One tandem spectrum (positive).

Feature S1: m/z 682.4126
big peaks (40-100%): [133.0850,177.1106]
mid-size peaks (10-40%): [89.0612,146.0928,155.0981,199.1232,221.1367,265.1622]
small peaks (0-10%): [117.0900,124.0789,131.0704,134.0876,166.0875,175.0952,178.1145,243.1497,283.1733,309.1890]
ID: Best ion formula, uncertain: C29H64NO16+. The call may need more than this one scan. RT = 4.5 min.
Peak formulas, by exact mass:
  309.1890 = C14H29O7+
  283.1733 = C12H27O7+
  265.1622 = C12H25O6+
  221.1367 = C10H21O5+
  177.1106 = C8H17O4+
  175.0952 = C8H15O4+
  133.0850 = C6H13O3+
  131.0704 = C6H11O3+
  117.0900 = C6H13O2+

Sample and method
Listed for the study as a whole: Homo sapiens, Bacteria
Mass spectrometer: Orbitrap Fusion
Preparation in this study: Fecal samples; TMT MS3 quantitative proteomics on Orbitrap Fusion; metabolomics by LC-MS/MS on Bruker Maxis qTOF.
Project: UC Severity Multiomics MSV000082094
